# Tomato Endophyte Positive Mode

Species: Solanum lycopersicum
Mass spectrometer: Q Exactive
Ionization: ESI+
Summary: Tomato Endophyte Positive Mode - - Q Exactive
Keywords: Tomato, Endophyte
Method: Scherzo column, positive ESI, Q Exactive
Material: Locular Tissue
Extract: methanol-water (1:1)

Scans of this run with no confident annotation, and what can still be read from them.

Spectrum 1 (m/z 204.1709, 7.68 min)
70.0655 = 100 = C4H8N+
84.0446 = 17 = C4H6NO+
85.0286 = 8 = C4H5O2+
96.0445 = 10 = C5H6NO+
97.0285 = 13 = C5H5O2+
112.0871 = 26 = C5H10N3+ (C4H12O2 lost)
114.0551 = 21
126.0551 = 18
138.0549 = 5
158.1292 = 5 = C7H16N3O+ (C2H6O lost)
Result: Tentative composition C9H22N3O2+. This ion alone may not settle the call.

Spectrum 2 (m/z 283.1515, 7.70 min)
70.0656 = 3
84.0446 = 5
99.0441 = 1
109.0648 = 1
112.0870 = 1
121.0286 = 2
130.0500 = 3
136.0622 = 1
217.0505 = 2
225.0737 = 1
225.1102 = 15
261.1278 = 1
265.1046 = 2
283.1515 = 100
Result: By mass alone: 136.0622 C5H6N5+, 112.0870 C5H10N3+, 99.0441 C5H7O2+, 84.0446 C4H6NO+, 70.0656 C4H8N+. Formula candidates: C11H19N6O3+ 0.37. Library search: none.

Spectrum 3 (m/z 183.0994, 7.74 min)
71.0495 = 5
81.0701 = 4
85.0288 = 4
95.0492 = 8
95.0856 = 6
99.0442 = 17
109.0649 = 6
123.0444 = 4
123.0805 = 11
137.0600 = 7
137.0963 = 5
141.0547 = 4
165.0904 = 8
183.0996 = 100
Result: Tentative composition C6H11N6O+. This scan alone may not settle the call.

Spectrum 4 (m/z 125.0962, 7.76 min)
79.0545 = 35 = C6H7+ (C2H6O lost)
81.0701 = 24 = C6H9+ (C2H4O lost)
83.0493 = 60 = C5H7O+ (C3H6 lost)
84.9599 = 27
91.0543 = 16 = C7H7+ (CH6O lost)
97.0286 = 9
97.0649 = 31 = C6H9O+ (C2H4 lost)
102.9703 = 10
105.0699 = 10
107.0856 = 79 = C8H11+ (H2O lost)
110.0364 = 37
111.0442 = 41
120.9810 = 8
125.0962 = 100 = precursor
Result: Ion C8H13O+, likely [M+H]+ of C8H12O; structure open.
Candidates for C8H12O [M+H]+, with the chance of each: 1,5-Octadien-3-one, C=CC(=O)CC=CCC 0.11; 2-butylfuran, CCCCc1ccco1 0.11; 2-methyl-6-methylidenecyclohexan-1-one, C=C1CCCC(C)C1=O 0.07; 3-methyl-2-methylidenecyclohexan-1-one, C=C1C(=O)CCCC1C 0.06; none of these 0.65

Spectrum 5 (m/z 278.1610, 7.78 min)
81.0702 = 8 = C6H9+
99.0444 = 4 = C5H7O2+
123.1170 = 10 = C9H15+
136.0620 = 51 = C5H6N5+
145.0496 = 4
147.0443 = 11 = C9H7O2+
148.0472 = 12
171.1257 = 12
178.0728 = 5 = C7H8N5O+
202.1076 = 8
216.1232 = 4
258.1707 = 4
260.1495 = 15
278.1609 = 100 = precursor
Result: Tentative composition C13H20N5O2+.

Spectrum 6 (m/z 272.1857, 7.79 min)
70.0655 = 6 = C4H8N+
81.0701 = 17 = C6H9+
84.0810 = 10 = C5H10N+
87.0443 = 3 = C4H7O2+
95.0859 = 4 = C7H11+
97.0286 = 2 = C5H5O2+
115.0391 = 9 = C5H7O3+
123.1170 = 27 = C9H15+
140.1435 = 8 = C9H18N+
161.0125 = 3
182.1539 = 3 = C11H20NO+ (C3H6O3 lost)
254.1557 = 3
254.1797 = 5
272.1857 = 100 = precursor
Result: Ion C14H26NO4+, likely [M+H]+ of C14H25NO4; structure open.
Candidates for C14H25NO4 [M+H]+, with the chance of each: CC1(C)CC(OC(=O)CCCC(=O)O)CC(C)(C)N1 0.33; none of these 0.67

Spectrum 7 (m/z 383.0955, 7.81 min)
185.0423 = 32 = C6H10NaO5+
189.0527 = 5 = C9H10NaO3+
205.0474 = 3 = C9H10NaO4+
220.0710 = 23 = C10H13NaO4+•
221.0433 = 13 = C9H10NaO5+
221.0786 = 31 = C10H14NaO4+
383.0932 = 100 = precursor
Result: Tentatively COc1cc(C(=O)O)cc(CO)c1OC1OC(CO)C(O)C(O)C1O or a related isomer (C15H20O10, [M+Na]+).

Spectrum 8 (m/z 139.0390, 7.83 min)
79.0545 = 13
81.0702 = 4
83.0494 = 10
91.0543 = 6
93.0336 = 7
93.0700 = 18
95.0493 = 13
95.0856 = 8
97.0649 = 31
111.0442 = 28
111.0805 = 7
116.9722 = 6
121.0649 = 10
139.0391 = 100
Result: Ion formula C7H7O3+; adduct and structure open.

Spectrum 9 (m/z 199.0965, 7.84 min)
74.0968 = 8
86.0603 = 13
91.0544 = 10 = C7H7+
93.0700 = 15 = C7H9+
95.0493 = 41 = C6H7O+
111.0805 = 16 = C7H11O+ (C3H4O3 lost)
121.0650 = 16 = C8H9O+ (C2H6O3 lost)
123.0441 = 16 = C7H7O2+ (C3H8O2 lost)
125.0234 = 7 = C6H5O3+ (C4H10O lost)
140.0469 = 100 = C7H8O3+•
155.0704 = 15 = C8H11O3+ (C2H4O lost)
166.0627 = 8
181.0869 = 44 = C10H13O3+ (H2O lost)
199.0963 = 13 = precursor
Result: Ion C10H15O4+, likely [M+H]+ of C10H14O4; structure open. This scan alone may not settle the call.

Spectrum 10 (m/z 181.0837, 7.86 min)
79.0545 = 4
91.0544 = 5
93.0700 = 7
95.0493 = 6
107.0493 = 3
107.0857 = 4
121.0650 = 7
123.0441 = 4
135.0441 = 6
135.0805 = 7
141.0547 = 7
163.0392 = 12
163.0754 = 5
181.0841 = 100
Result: Tentative composition C8H14NaO3+. This spectrum alone may not be enough to confirm it.

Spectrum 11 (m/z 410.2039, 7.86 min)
136.0620 = 25 = C5H6N5+
260.1508 = 9 = C13H18N5O+
278.1612 = 100 = C13H20N5O2+
410.2042 = 21 = precursor
Result: Tentative composition C18H28N5O6+. Class: Purine nucleosides.

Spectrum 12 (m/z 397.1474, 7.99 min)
185.0423 = 3 = C6H10NaO5+
189.0523 = 1 = C9H10NaO3+
219.0632 = 2 = C10H12NaO4+
234.0865 = 11 = C11H15NaO4+•
235.0944 = 11 = C11H16NaO4+
366.1301 = 1
367.1373 = 1 = C16H24NaO8+ (CH2O lost)
397.1469 = 100 = precursor
Result: Tentatively Dihydrosyringin, COc1cc(CCCO)cc(OC)c1OC1OC(CO)C(O)C(O)C1O or a related isomer (C17H26O9, [M+Na]+). Class: Organooxygen compounds.
Candidates for C17H26O9 [M+Na]+, with the chance of each: Dihydrosyringin, COc1cc(CCCO)cc(OC)c1OC1OC(CO)C(O)C(O)C1O 0.54; none of these 0.46

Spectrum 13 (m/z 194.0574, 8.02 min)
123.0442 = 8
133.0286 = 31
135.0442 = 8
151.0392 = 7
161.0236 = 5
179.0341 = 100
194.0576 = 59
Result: Reads as calcium adduct ion (CaC4H14N2O4+).

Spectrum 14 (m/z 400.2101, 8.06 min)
86.0966 = 30 = C5H12N+
104.1071 = 96 = C5H14NO+
125.0000 = 15 = C2H6O4P+
184.0736 = 100 = C5H15NO4P+
217.1439 = 5 = C11H21O4+
382.1982 = 10 = C16H33NO7P+ (H2O lost)
400.2076 = 33 = precursor
Result: Tentatively the lipid LPC 8:0;O (C16H34NO8P, [M+H]+).

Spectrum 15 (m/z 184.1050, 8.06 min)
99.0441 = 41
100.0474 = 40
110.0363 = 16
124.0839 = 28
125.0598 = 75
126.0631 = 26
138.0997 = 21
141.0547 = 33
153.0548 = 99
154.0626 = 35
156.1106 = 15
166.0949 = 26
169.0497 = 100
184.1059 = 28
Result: Ion formula C10H15O3+; adduct and structure open. What was isolated is the M+1 isotope of that ion.

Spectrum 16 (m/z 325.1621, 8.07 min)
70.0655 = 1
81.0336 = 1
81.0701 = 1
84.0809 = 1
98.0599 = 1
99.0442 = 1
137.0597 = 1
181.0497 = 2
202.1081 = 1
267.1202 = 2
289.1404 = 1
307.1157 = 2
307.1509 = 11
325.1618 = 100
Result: Losses from the precursor: H2O to 307.1509. By mass alone: 99.0442 C5H7O2+, 98.0599 C5H8NO+, 84.0809 C5H10N+, 81.0701 C6H9+, 81.0336 C5H5O+, 70.0655 C4H8N+. No confident formula. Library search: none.

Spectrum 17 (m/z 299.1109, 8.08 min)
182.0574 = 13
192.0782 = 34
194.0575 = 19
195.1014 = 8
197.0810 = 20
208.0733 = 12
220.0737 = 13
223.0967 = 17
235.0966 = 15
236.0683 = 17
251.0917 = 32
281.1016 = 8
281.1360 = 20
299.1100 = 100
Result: Losses from the precursor: H2O to 281.1016. No confident formula. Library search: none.

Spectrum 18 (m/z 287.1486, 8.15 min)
70.0655 = 5
103.0543 = 4 = C8H7+
105.0700 = 5 = C8H9+
107.0493 = 41 = C7H7O+
135.0806 = 16 = C9H11O+
163.0756 = 41
167.0705 = 100 = C9H11O3+
193.0862 = 4 = C11H13O3+ (C3H10O3 lost)
195.1018 = 31 = C11H15O3+ (C3H8O3 lost)
211.0964 = 5 = C11H15O4+ (C3H8O2 lost)
213.1125 = 28 = C11H17O4+ (C3H6O2 lost)
Result: Tentatively COc1cc(CCCO)cc(OC)c1OC(CO)CO or a related isomer (C14H22O6, [M+H]+).
Candidates for C14H22O6 [M+H]+, with the chance of each: COc1cc(CCCO)cc(OC)c1OC(CO)CO 0.37; none of these 0.63

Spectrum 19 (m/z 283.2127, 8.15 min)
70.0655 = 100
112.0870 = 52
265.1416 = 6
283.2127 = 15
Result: Formula candidates: C14H27N4O2+ 0.69. If right, neutral C14H26N4O2, [M+H]+. Assuming C14H27N4O2+: peaks explained: 112.0870 C5H10N3+, 70.0655 C4H8N+. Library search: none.

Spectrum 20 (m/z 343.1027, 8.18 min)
81.0337 = 12 = C5H5O+
85.0286 = 6 = C4H5O2+
109.0285 = 5 = C6H5O2+
140.0469 = 11 = C7H8O3+•
155.0705 = 5 = C8H11O3+
171.0655 = 7 = C8H11O4+
181.0497 = 100 = C9H9O4+
325.0920 = 10 = C15H17O8+ (H2O lost)
Result: Tentatively COc1cc(C(=O)OCC2OC(O)C(O)C(O)C2O)cc(OC)c1O or a related isomer (C15H20O10, [M+H-H2O]+). Class: Tannins.
Candidates for C15H20O10 [M+H-H2O]+, with the chance of each: COc1cc(C(=O)OCC2OC(O)C(O)C(O)C2O)cc(OC)c1O 0.59; Benzoic acid + 1O, 2MeO, O-Hex, COc1cc(C(=O)OC2OC(CO)C(O)C(O)C2O)cc(OC)c1O 0.05; none of these 0.36

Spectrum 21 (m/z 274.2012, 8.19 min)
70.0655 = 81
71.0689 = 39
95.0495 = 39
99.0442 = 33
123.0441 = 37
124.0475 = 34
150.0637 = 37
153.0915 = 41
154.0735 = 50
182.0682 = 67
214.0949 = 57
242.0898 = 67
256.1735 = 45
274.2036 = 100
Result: By mass alone: 99.0442 C5H7O2+, 70.0655 C4H8N+. No confident formula. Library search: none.

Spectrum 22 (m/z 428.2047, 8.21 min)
86.0966 = 20 = C5H12N+
125.0000 = 12 = C2H6O4P+
184.0736 = 100 = C5H15NO4P+
Result: Likely the lipid LPC 9:1;O2 (C17H34NO9P, [M+H]+).

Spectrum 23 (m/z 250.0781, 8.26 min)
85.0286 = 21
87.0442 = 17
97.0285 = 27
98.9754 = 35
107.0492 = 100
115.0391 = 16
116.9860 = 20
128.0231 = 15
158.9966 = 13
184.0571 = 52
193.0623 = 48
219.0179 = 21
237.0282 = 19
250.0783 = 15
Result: By mass alone: 115.0391 C5H7O3+, 97.0285 C5H5O2+, 87.0442 C4H7O2+, 85.0286 C4H5O2+. No confident formula. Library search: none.

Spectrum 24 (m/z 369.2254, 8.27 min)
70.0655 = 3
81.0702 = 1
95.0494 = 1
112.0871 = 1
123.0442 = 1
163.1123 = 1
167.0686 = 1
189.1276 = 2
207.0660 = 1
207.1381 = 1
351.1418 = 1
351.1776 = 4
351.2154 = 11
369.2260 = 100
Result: Losses from the precursor: H2O to 351.2154. By mass alone: 163.1123 C11H15O+, 123.0442 C7H7O2+, 112.0871 C5H10N3+, 95.0494 C6H7O+, 81.0702 C6H9+, 70.0655 C4H8N+. No confident formula. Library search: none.

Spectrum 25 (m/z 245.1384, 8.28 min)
81.0701 = 64 = C6H9+
97.1013 = 58 = C7H13+
101.0598 = 41 = C5H9O2+
107.0857 = 51 = C8H11+
125.0962 = 93 = C8H13O+
157.0650 = 39 = C11H9O+ (CH12O4 lost)
167.1069 = 69 = C10H15O2+ (C2H6O3 lost)
173.0599 = 44
185.0963 = 78
187.0757 = 100
189.1125 = 61 = C9H17O4+ (C3H4O lost)
203.0705 = 83
209.1174 = 65 = C12H17O3+ (2 H2O lost)
245.1385 = 66 = precursor
Result: Tentative composition C12H21O5+.

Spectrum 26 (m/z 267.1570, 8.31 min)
95.0489 = 1 = C6H7O+
97.0648 = 2 = C6H9O+
99.0442 = 3 = C5H7O2+
107.0859 = 1 = C8H11+
109.0649 = 2 = C7H9O+
125.0597 = 2 = C7H9O2+
149.0962 = 1 = C10H13O+
173.0964 = 1
191.1073 = 1
209.1155 = 11 = C10H18NaO3+ (C3H6O lost)
231.1375 = 1
249.1116 = 2
249.1481 = 3
267.1566 = 100 = precursor
Result: Tentative composition C13H24NaO4+. This spectrum alone may not be enough to confirm it.

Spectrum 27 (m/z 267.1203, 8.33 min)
97.0649 = 1 = C6H9O+
99.0442 = 2 = C5H7O2+
107.0856 = 2 = C8H11+
109.0650 = 3 = C7H9O+
125.0598 = 2 = C7H9O2+
129.0699 = 2 = C10H9+
131.0857 = 2 = C10H11+
159.0806 = 3 = C11H11O+
161.0965 = 2 = C11H13O+
187.0757 = 2
209.1158 = 5 = C10H18NaO3+ (C2H2O2 lost)
249.1123 = 13
249.1484 = 2
267.1203 = 100 = precursor
Result: Tentative composition C12H20NaO5+.

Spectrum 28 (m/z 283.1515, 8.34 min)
70.0656 = 1
99.0441 = 3 = C5H7O2+
247.1331 = 2
265.1414 = 32 = C13H22NaO4+ (H2O lost)
283.1515 = 100 = precursor
Result: Ion C13H24NaO5+, likely [M+Na]+ of C13H24O5; structure open.

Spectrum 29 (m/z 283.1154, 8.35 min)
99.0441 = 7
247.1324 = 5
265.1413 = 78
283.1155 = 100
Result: Tentative composition C12H20NaO6+. This scan alone may not settle the call.
